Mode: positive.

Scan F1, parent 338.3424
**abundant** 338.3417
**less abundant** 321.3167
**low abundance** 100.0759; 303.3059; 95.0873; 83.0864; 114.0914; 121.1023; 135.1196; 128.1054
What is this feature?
Probably FA 22:1 amide, C22H43NO, as [M+H]+. Retention time: 11.7 min.

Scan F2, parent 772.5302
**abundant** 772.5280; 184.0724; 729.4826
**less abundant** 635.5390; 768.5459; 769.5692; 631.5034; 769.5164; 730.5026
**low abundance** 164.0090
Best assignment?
Tentative composition C45H75NO7P+. Retention time: 11.9 min.

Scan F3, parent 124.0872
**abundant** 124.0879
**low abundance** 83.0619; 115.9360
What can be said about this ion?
Tentative composition C6H10N3+. A better scan would help confirm this. Retention time: 12.3 min.

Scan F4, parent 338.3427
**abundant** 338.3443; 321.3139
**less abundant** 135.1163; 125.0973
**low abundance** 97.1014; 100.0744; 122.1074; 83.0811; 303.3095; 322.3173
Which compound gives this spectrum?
Tentative composition C22H44NO+. Retention time: 11.7 min.

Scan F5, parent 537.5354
**abundant** 282.2794 [C18H36NO+]; 537.5350 [C34H69N2O2+ precursor]
**less abundant** 299.3059 [C18H39N2O+]; 283.2838; 281.2992
**low abundance** 284.2827; 300.3139; 310.3143
Annotation?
Ion C34H69N2O2+, likely [M+H]+ of C34H68N2O2; structure open. A better scan would help confirm this. Retention time: 11.7 min.
Possible structures for C34H68N2O2 [M+H]+ (probability): N-[2-(hexadecanoylamino)ethyl]hexadecanamide, CCCCCCCCCCCCCCCC(=O)NCCNC(=O)CCCCCCCCCCCCCCC (0.27) | 2-hexyl-N-[2-(2-hexyldecanoylamino)ethyl]decanamide, CCCCCCCCC(CCCCCC)C(=O)NCCNC(=O)C(CCCCCC)CCCCCCCC (0.03) | not listed (0.70)

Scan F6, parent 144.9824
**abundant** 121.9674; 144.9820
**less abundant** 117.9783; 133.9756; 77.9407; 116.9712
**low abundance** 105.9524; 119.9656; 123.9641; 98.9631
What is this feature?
Likely inorganic or metal-containing ion. Retention time: 12.7 min.

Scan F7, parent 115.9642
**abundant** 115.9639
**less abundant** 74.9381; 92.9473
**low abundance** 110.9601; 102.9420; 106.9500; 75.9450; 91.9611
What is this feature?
Likely inorganic or metal-containing ion. Retention time: 13.2 min.

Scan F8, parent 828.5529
**abundant** 828.5516 [C46H80NNaO8P+ precursor]; 184.0746
**less abundant** 645.4841; 769.4824 [C43H71NaO8P+ (C3H9N lost)]; 646.4869; 146.9821 [C2H5NaO4P+]
**low abundance** 623.5093; 770.4775 [C42H70NNaO8P+ (C4H10 lost)]; 824.6044; 86.0957
What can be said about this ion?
Tentative composition C46H80NNaO8P+. Retention time: 11.8 min.

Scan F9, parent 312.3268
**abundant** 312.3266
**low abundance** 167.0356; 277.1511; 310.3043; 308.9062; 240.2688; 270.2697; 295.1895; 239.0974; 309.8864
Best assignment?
Tentative composition C20H42NO+. A better scan would help confirm this. Retention time: 11.3 min.

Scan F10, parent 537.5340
**abundant** 282.2797 [C18H36NO+]; 537.5378 [C34H69N2O2+ precursor]
**less abundant** 281.2961 [C18H37N2+]; 283.2815; 299.3051
What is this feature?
Tentatively N-[2-(hexadecanoylamino)ethyl]hexadecanamide, CCCCCCCCCCCCCCCC(=O)NCCNC(=O)CCCCCCCCCCCCCCC or a related isomer (C34H68N2O2, [M+H]+). Retention time: 11.7 min.
Possible structures for C34H68N2O2 [M+H]+ (probability): N-[2-(hexadecanoylamino)ethyl]hexadecanamide, CCCCCCCCCCCCCCCC(=O)NCCNC(=O)CCCCCCCCCCCCCCC (0.40) | not listed (0.60)

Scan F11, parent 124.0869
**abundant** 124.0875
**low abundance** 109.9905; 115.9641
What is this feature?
Composition C6H10N3+; not identified further. A better scan would help confirm this. Retention time: 11.7 min.

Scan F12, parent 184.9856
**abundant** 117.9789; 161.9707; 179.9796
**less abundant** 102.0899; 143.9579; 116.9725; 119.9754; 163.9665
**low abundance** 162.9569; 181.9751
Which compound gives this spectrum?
Likely inorganic or metal-containing ion. Retention time: 13.0 min.

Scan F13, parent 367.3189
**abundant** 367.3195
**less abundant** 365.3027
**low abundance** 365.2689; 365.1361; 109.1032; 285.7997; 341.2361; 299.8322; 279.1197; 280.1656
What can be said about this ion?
Tentative composition C21H44NaO3+. A better scan would help confirm this. Retention time: 11.4 min.

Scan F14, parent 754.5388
**abundant** 754.5387 [C42H77NO8P+ precursor]; 184.0733 [C5H15NO4P+]; 146.9823
**less abundant** 751.5478; 571.4773; 695.4725; 752.5475
**low abundance** 549.4857; 359.2596 [C23H35O3+]; 572.4724
Which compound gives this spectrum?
Probably PC 34:4, C42H76NO8P, as [M+H]+. Retention time: 12.6 min.

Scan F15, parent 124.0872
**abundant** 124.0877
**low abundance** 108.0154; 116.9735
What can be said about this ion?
Tentative composition C6H10N3+. A better scan would help confirm this. Retention time: 11.7 min.

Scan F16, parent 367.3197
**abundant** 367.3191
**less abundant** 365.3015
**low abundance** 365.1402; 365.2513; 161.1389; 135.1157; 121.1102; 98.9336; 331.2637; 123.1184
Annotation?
Tentative composition C21H44NaO3+. A better scan would help confirm this. Retention time: 11.4 min.

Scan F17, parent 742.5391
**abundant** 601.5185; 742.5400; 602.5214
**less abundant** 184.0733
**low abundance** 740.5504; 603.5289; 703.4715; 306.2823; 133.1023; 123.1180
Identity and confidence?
Composition C41H77NO8P+; not identified further. Retention time: 11.6 min.

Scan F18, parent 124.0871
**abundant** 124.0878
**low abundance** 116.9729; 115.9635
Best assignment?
Tentative composition C6H10N3+. A better scan would help confirm this. Retention time: 11.6 min.

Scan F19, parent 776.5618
**abundant** 184.0741 [C5H15NO4P+]
**less abundant** 776.5590 [C45H79NO7P+ precursor]; 635.5325; 385.2749 [C25H37O3+]
**low abundance** 774.5449; 636.5460; 693.9999; 595.4792; 756.5555; 633.5225
Which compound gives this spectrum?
Tentative composition C45H79NO7P+. Retention time: 11.6 min.

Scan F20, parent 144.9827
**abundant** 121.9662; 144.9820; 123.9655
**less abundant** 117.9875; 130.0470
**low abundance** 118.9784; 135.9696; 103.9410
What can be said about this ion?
Likely inorganic or metal-containing ion. Retention time: 12.5 min.

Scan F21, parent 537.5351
**abundant** 282.2794 [C18H36NO+]; 537.5386 [C34H69N2O2+ precursor]
**less abundant** 299.3116; 283.2837; 281.2968 [C18H37N2+]
**low abundance** 300.3093
Which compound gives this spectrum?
Ion C34H69N2O2+, likely [M+H]+ of C34H68N2O2; structure open. A better scan would help confirm this. Retention time: 11.6 min.
Possible structures for C34H68N2O2 [M+H]+ (probability): N-[2-(hexadecanoylamino)ethyl]hexadecanamide, CCCCCCCCCCCCCCCC(=O)NCCNC(=O)CCCCCCCCCCCCCCC (0.27) | 2-hexyl-N-[2-(2-hexyldecanoylamino)ethyl]decanamide, CCCCCCCCC(CCCCCC)C(=O)NCCNC(=O)C(CCCCCC)CCCCCCCC (0.03) | not listed (0.70)

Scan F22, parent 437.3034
**abundant** 169.0266 [C4H10O5P+]
**less abundant** 113.0027; 437.3011 [C22H46O6P+ precursor]
**low abundance** 249.2682; 435.3213; 85.1011 [C6H13+]; 216.9893; 326.3140; 133.0835; 298.0910
What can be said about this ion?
Tentative composition C22H46O6P+. Retention time: 11.3 min.
Possible structures for C22H45O6P [M+H]+ (probability): 2-[2-[(Z)-octadec-9-enoxy]ethoxy]ethyl dihydrogen phosphate, CCCCCCCCC=CCCCCCCCCOCCOCCOP(=O)(O)O (0.21) | 2-(2-octadec-1-enoxyethoxy)ethyl dihydrogen phosphate, CCCCCCCCCCCCCCCCC=COCCOCCOP(=O)(O)O (0.11) | CCCCCCCCC=CCCCCCCCCOCC(COP(=O)(O)O)OC (0.05) | CCCCCCCCC=CCCCCCCCCOC(C(CO)OC)P(=O)(O)O (0.04) | not listed (0.59)

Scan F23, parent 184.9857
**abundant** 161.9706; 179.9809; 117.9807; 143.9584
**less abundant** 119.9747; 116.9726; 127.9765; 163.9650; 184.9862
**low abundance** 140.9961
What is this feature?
Likely inorganic or metal-containing ion. Retention time: 13.3 min.

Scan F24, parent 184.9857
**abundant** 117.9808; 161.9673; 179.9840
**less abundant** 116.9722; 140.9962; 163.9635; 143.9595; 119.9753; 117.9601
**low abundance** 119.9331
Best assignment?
Likely inorganic or metal-containing ion. Retention time: 13.0 min.

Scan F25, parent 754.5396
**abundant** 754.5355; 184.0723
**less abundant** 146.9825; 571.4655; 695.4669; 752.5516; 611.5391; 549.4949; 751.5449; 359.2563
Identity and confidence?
Mass differences fit C3H9N to 695.4669. No confident formula. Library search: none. Retention time: 12.7 min.

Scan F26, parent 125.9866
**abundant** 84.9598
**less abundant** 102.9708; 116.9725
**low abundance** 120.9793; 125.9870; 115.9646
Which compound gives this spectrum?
Likely inorganic or metal-containing ion. Retention time: 13.4 min.

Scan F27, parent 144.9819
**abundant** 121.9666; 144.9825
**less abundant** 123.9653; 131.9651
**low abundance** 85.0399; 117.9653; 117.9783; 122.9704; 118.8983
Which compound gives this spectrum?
Likely inorganic or metal-containing ion. Retention time: 12.5 min.

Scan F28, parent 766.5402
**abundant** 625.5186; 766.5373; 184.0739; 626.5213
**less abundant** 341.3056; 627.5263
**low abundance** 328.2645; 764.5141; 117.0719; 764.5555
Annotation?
Composition C43H77NO8P+; not identified further. Retention time: 11.6 min.

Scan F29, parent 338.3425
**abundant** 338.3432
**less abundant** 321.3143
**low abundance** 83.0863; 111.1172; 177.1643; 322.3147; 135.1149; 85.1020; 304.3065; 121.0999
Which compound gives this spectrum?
Composition C22H44NO+; not identified further. Retention time: 11.7 min.

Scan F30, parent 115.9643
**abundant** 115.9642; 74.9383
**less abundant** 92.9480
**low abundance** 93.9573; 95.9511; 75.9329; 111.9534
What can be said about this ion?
Likely inorganic or metal-containing ion. Retention time: 13.3 min.

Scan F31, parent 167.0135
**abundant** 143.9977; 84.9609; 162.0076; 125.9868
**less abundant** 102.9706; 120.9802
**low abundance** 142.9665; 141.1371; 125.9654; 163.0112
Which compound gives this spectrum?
Likely inorganic or metal-containing ion. Retention time: 13.4 min.

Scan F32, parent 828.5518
**abundant** 828.5513 [C46H80NNaO8P+ precursor]; 184.0738; 645.4866; 769.4777 [C43H71NaO8P+ (C3H9N lost)]
**less abundant** 770.4771 [C42H70NNaO8P+ (C4H10 lost)]; 146.9829 [C2H5NaO4P+]; 646.4873
**low abundance** 86.0972 [C5H12N+]; 185.0762; 771.4928
Which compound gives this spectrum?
Tentative composition C46H80NNaO8P+. Retention time: 11.8 min.

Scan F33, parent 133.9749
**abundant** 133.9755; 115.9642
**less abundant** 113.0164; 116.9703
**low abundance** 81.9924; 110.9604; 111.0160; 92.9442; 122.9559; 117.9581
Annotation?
Likely inorganic or metal-containing ion. Retention time: 13.3 min.

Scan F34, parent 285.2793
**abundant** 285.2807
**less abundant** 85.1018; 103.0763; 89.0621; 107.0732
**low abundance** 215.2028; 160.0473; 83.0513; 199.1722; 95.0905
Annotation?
Composition C18H37O2+; not identified further. Retention time: 11.5 min.

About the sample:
Organism: Mus musculus
Acquired on: Bruker impact HD (Q-TOF)
Preparation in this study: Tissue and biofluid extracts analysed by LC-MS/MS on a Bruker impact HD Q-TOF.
Material: colon
Treatment: saline (vehicle control)
Time: embryonic day 17.5
Dataset: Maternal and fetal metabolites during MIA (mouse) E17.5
Keywords: Microbiome, pregnancy, fetomaternal
Accession: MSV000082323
